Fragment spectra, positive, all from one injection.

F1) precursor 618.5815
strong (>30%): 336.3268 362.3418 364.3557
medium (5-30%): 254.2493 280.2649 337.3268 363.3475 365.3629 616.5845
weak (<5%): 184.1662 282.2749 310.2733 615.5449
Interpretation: Ion formula probably C40H76NO3+. RT 10.4 min.
Assigned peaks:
  364.3557 C24H46NO+
  362.3418 C24H44NO+
  336.3268 C22H42NO+

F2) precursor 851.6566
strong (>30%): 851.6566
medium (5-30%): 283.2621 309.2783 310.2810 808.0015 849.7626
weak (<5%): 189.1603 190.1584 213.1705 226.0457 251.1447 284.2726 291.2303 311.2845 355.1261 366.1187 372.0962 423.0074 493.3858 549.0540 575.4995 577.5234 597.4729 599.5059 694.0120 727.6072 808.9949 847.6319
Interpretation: Ion formula probably C48H92NaO10+. Another ion of the same compound would help confirm this. RT 10.1 min.

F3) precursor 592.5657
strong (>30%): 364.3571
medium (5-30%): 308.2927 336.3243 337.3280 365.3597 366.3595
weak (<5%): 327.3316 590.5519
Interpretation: Ion formula probably C38H74NO3+. A better scan would help confirm this. RT 9.6 min.
Assigned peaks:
  364.3571 C24H46NO+
  336.3243 C22H42NO+

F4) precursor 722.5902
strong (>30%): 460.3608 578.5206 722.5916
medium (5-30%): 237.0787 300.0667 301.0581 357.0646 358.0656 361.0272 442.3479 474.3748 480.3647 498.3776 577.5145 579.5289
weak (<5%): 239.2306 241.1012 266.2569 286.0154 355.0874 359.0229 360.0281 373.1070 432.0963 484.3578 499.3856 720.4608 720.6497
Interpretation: Ion formula probably C43H80NO7+. A better scan would help confirm this. RT 10.3 min.

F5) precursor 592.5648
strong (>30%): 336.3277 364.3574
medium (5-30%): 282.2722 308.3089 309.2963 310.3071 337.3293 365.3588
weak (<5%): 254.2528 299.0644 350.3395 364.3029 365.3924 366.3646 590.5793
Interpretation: Ion formula probably C38H74NO3+. A better scan would help confirm this. RT 10.3 min.

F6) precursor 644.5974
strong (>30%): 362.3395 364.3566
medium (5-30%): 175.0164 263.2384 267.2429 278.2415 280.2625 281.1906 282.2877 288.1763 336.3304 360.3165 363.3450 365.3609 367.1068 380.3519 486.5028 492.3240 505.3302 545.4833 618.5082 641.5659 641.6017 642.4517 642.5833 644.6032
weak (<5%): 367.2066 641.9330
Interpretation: Ion formula probably C42H78NO3+. RT 10.4 min.

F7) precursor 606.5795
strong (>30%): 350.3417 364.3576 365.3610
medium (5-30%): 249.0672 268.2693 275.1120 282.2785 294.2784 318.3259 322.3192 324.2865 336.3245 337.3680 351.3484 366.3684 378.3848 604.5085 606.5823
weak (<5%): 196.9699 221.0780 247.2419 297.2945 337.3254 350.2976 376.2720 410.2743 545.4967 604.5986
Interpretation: Ion formula probably C39H76NO3+. A better scan would help confirm this. RT 10.5 min.
Assigned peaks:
  606.5823 C39H76NO3+ (precursor)
  364.3576 C24H46NO+
  350.3417 C23H44NO+
  336.3245 C22H42NO+
  294.2784 C19H36NO+
  282.2785 C18H36NO+
  247.2419 C18H31+

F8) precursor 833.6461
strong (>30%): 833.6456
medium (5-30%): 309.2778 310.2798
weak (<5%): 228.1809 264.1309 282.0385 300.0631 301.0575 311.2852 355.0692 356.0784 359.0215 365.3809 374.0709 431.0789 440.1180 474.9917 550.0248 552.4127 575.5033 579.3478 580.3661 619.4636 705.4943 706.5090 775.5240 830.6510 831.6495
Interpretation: Ion formula C48H90NaO9+; adduct and structure open. Another ion of the same compound would help confirm this. RT 10.5 min.

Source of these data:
Acquired on: maXis
Method: C18 reversed phase, ESI, maXis Q-TOF
Run type: blank
Project: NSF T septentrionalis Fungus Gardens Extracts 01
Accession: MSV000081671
